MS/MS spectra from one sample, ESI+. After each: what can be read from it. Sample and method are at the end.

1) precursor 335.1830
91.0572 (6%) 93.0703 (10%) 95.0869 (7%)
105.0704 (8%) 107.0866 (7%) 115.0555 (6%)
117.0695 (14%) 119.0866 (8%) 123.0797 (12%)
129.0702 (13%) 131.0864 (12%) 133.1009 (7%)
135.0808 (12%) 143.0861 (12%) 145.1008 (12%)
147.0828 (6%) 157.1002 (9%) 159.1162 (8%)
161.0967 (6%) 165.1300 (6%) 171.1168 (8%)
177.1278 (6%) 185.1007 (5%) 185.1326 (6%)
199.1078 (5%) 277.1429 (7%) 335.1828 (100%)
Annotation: Tentative composition C17H28NaO5+. Confidence 0.56. RT = 5.7 min.
Fragment ions: 335.1828 = precursor; 185.1326 = C14H17+ loss of C3H11NaO5; 177.1278 = C12H17O+ loss of C5H11NaO4; 171.1168 = C13H15+ loss of C4H13NaO5; 161.0967 = C11H13O+ loss of C6H15NaO4; 145.1008 = C11H13+ loss of C6H15NaO5; 143.0861 = C11H11+ loss of C6H17NaO5; 135.0808 = C9H11O+; 133.1009 = C10H13+; 131.0864 = C10H11+; 129.0702 = C10H9+; 119.0866 = C9H11+; 117.0695 = C9H9+; 115.0555 = C9H7+; 107.0866 = C8H11+; 105.0704 = C8H9+; 93.0703 = C7H9+

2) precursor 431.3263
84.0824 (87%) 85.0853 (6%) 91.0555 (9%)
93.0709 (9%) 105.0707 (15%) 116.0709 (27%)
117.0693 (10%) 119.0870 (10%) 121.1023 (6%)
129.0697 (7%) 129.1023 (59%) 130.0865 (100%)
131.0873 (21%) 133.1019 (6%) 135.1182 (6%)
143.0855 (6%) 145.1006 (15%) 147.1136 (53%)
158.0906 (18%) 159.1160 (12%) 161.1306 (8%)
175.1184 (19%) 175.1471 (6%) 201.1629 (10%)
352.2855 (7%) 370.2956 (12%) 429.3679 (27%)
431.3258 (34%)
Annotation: C26H43N2O3+; most likely C26H42N2O3 as [M+H]+. No structure assigned. This scan alone may not settle the call. Confidence 0.77. RT = 5.7 min.
Fragment ions: 431.3258 = precursor; 352.2855 = C21H38NO3+ loss of C5H5N; 147.1136 = C6H15N2O2+; 145.1006 = C11H13+; 143.0855 = C11H11+; 133.1019 = C10H13+; 130.0865 = C6H12NO2+; 129.1023 = C6H13N2O+; 129.0697 = C10H9+; 121.1023 = C9H13+; 117.0693 = C9H9+; 116.0709 = C5H10NO2+; 105.0707 = C8H9+; 93.0709 = C7H9+

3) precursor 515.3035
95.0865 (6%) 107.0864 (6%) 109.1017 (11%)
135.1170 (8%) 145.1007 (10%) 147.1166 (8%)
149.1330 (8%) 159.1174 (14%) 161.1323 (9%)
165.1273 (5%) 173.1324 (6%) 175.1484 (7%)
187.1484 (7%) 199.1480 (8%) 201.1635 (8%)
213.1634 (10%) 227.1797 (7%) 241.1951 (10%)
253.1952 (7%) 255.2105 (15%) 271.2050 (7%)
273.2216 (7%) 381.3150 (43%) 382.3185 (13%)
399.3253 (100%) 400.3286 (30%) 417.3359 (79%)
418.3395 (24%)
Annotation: C27H47O7S+; most likely C27H46O7S as [M+H]+. No structure assigned. RT = 5.8 min

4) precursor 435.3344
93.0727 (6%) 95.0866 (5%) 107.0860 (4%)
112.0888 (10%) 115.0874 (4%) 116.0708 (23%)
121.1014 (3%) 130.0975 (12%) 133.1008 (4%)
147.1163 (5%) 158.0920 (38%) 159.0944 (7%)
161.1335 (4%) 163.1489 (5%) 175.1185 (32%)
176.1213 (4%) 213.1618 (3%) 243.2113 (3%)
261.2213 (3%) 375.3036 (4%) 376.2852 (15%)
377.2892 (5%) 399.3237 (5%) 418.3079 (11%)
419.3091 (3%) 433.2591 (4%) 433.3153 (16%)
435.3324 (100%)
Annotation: Losses from the precursor: NH3 to 418.3079. By mass alone: 163.1489 C12H19+, 130.0975 C5H12N3O+, 121.1014 C9H13+, 116.0708 C5H10NO2+, 115.0874 C5H11N2O+, 107.0860 C8H11+. RT = 5.8 min

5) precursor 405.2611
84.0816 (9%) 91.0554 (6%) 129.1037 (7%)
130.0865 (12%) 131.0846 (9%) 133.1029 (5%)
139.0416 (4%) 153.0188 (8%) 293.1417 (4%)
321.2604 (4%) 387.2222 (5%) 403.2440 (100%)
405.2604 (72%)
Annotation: Tentative composition C22H38NaO5+. This scan alone may not settle the call. RT = 5.8 min

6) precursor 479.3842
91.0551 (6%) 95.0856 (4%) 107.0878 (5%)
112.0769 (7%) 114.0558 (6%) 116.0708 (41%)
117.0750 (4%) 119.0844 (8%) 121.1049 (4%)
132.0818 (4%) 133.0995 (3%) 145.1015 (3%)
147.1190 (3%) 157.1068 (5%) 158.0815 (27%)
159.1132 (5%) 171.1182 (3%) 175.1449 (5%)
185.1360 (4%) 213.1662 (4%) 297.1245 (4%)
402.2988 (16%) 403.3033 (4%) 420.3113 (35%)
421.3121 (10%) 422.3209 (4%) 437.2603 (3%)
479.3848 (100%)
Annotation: Tentative composition C28H51N2O4+. Confidence 0.88. RT = 5.9 min.
Fragment ions: 479.3848 = precursor; 420.3113 = C25H42NO4+ loss of C3H9N; 175.1449 = C8H19N2O2+; 171.1182 = C13H15+; 159.1132 = C7H15N2O2+; 158.0815 = C7H12NO3+; 145.1015 = C11H13+; 132.0818 = C9H10N+; 116.0708 = C5H10NO2+; 114.0558 = C5H8NO2+; 112.0769 = C6H10NO+; 95.0856 = C7H11+; 91.0551 = C7H7+

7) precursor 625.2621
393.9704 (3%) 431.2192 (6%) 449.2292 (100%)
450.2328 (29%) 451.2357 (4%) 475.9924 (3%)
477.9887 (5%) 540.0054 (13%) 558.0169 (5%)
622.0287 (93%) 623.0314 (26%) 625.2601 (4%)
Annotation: Tentative composition C32H42NaO11+. This ion alone may not settle the call. Much of the strong signal is not assigned to this ion. RT = 5.9 min

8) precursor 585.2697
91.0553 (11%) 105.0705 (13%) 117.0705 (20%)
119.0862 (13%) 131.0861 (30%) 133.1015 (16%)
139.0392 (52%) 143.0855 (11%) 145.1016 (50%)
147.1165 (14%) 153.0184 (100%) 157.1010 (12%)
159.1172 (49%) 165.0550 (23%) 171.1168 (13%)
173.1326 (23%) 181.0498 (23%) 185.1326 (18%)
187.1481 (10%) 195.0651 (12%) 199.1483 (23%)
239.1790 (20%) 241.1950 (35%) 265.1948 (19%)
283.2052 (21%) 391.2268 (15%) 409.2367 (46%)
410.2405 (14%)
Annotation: Tentative composition C32H41O10+. This ion alone may not settle the call. Confidence 0.76. RT = 5.9 min.
Fragment ions: 391.2268 = C26H31O3+ loss of C6H10O7; 265.1948 = C20H25+; 241.1950 = C18H25+; 199.1483 = C15H19+; 195.0651 = C10H11O4+; 187.1481 = C14H19+; 185.1326 = C14H17+; 181.0498 = C9H9O4+; 173.1326 = C13H17+; 171.1168 = C13H15+; 165.0550 = C9H9O3+; 159.1172 = C12H15+; 157.1010 = C12H13+; 153.0184 = C7H5O4+; 147.1165 = C11H15+; 145.1016 = C11H13+; 143.0855 = C11H11+; 139.0392 = C7H7O3+; 133.1015 = C10H13+; 131.0861 = C10H11+; 119.0862 = C9H11+; 117.0705 = C9H9+; 105.0705 = C8H9+; 91.0553 = C7H7+

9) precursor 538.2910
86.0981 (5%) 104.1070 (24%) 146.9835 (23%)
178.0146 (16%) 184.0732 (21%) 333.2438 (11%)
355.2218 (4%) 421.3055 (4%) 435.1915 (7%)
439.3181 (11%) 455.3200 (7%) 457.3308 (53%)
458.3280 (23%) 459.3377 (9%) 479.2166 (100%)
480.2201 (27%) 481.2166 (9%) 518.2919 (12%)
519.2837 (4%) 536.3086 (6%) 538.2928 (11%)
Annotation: A weak lead: LPC 18:4, C26H46NO7P, [M+Na]+. This scan alone may not settle the call. Confidence 0.66. RT = 5.9 min.
Fragment ions: 538.2928 = precursor; 479.2166 = C23H37NaO7P+ loss of C3H9N; 435.1915 = C21H33NaO6P+ loss of C5H13NO; 333.2438 = C21H33O3+; 146.9835 = C4H4O4P+; 104.1070 = C5H14NO+

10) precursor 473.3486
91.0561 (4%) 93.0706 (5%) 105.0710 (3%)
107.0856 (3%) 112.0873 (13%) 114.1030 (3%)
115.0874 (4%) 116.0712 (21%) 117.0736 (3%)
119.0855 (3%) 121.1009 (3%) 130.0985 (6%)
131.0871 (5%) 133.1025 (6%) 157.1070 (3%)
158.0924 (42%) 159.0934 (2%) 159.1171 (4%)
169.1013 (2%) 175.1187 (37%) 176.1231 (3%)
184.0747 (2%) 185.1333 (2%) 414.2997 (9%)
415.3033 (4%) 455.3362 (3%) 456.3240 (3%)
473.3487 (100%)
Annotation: C27H45N4O3+; most likely C27H44N4O3 as [M+H]+. No structure assigned. Confidence 0.75. RT = 6.0 min.
Fragment ions: 473.3487 = precursor; 456.3240 = C27H42N3O3+ loss of NH3; 414.2997 = C24H38N4O2+•; 185.1333 = C14H17+; 175.1187 = C6H15N4O2+; 169.1013 = C13H13+; 159.1171 = C12H15+; 158.0924 = C6H12N3O2+; 130.0985 = C5H12N3O+; 121.1009 = C9H13+; 119.0855 = C9H11+; 116.0712 = C5H10NO2+; 115.0874 = C5H11N2O+; 114.1030 = C5H12N3+; 112.0873 = C5H10N3+; 107.0856 = C8H11+; 105.0710 = C8H9+; 93.0706 = C7H9+

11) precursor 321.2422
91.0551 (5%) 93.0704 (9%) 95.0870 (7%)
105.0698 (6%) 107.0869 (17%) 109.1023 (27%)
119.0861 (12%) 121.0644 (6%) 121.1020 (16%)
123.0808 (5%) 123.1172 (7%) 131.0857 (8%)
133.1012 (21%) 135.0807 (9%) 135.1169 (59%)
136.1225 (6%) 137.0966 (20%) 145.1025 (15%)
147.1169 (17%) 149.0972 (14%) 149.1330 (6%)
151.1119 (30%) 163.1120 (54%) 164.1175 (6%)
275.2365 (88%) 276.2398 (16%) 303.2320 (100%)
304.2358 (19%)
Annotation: [M+H]+ of C20H32O3; a weak lead is 12,15-Epoxy-13,14-dimethyloctadeca-12,14,16-trienoic acid, CC=Cc1oc(CCCCCCCCCCC(=O)O)c(C)c1C or something close to it. Confidence 0.56. RT = 6.0 min.
Chance of each structure for C20H32O3 [M+H]+: 56% 12,15-Epoxy-13,14-dimethyloctadeca-12,14,16-trienoic acid, CC=Cc1oc(CCCCCCCCCCC(=O)O)c(C)c1C; 6% 6-Oxocativic acid, CC1=CC(=O)C2C(C)(C)CCCC2(C)C1CCC(C)CC(=O)O; 38% not listed
Fragment ions: 303.2320 = C20H31O2+ loss of H2O; 163.1120 = C11H15O+ loss of C9H18O2; 151.1119 = C10H15O+ loss of C10H18O2; 149.1330 = C11H17+ loss of C9H16O3; 149.0972 = C10H13O+ loss of C10H20O2; 147.1169 = C11H15+ loss of C9H18O3; 145.1025 = C11H13+ loss of C9H20O3; 137.0966 = C9H13O+ loss of C11H20O2; 135.1169 = C10H15+ loss of C10H18O3; 135.0807 = C9H11O+ loss of C11H22O2; 133.1012 = C10H13+ loss of C10H20O3; 131.0857 = C10H11+ loss of C10H22O3; 123.1172 = C9H15+ loss of C11H18O3; 123.0808 = C8H11O+ loss of C12H22O2; 121.1020 = C9H13+; 121.0644 = C8H9O+; 119.0861 = C9H11+; 109.1023 = C8H13+; 105.0698 = C8H9+; 93.0704 = C7H9+; 91.0551 = C7H7+

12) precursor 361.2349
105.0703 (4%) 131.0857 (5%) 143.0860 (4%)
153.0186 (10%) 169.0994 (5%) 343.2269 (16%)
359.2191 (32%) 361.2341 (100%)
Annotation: C20H34NaO4+; most likely C20H34O4 as [M+Na]+. No structure assigned. RT = 6.0 min

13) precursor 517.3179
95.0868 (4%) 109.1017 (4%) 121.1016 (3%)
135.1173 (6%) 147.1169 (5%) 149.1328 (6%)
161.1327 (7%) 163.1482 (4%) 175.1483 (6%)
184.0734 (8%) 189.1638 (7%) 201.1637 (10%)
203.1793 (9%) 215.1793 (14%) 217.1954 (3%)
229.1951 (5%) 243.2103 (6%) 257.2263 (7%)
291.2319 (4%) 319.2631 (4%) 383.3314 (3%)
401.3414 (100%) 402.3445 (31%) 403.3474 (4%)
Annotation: C27H49O7S+; most likely C27H48O7S as [M+H]+. No structure assigned. RT = 6.0 min

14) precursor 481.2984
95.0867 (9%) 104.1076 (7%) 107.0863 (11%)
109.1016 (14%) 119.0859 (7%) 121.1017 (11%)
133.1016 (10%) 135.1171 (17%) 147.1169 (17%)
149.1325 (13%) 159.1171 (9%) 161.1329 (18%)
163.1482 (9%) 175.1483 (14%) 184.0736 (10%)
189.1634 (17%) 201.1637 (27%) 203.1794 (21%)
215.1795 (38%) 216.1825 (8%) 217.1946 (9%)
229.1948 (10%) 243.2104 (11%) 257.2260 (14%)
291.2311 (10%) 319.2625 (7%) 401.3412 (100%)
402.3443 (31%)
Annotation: C27H45O5S+; most likely C27H48O7S as [M+H-2H2O]+. No structure assigned. Class: Steroids and steroid derivatives. Confidence 0.82. RT = 6.0 min.
Fragment ions: 401.3412 = C27H45O2+ loss of SO3; 243.2104 = C18H27+; 229.1948 = C17H25+; 215.1795 = C16H23+; 203.1794 = C15H23+; 201.1637 = C15H21+; 189.1634 = C14H21+; 184.0736 = C9H12O4+•; 175.1483 = C13H19+; 163.1482 = C12H19+; 161.1329 = C12H17+; 159.1171 = C12H15+; 149.1325 = C11H17+; 147.1169 = C11H15+; 135.1171 = C10H15+; 133.1016 = C10H13+; 121.1017 = C9H13+; 119.0859 = C9H11+; 109.1016 = C8H13+; 107.0863 = C8H11+; 95.0867 = C7H11+

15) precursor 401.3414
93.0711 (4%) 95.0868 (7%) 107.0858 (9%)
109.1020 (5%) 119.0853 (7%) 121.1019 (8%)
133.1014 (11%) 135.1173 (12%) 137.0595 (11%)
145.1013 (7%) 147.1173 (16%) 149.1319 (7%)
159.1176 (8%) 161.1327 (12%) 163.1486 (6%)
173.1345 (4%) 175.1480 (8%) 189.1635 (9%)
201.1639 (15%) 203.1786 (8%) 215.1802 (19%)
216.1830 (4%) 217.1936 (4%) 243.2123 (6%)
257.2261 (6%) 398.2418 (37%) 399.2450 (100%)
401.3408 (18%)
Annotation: Composition C27H45O2+; not identified further. Much of the strong signal is not assigned to this ion. RT = 6.0 min

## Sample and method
Organism: Kyphosus hawaiiensis
MS platform: maXis
Preparation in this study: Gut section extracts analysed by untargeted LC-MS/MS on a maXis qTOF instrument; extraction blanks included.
Setting: wild-caught
Treatment: wild diet
Material: gut (foregut or midgut)
Data set: Kyphosid gut samples from Kona monodiet trials Feb 2020
Repository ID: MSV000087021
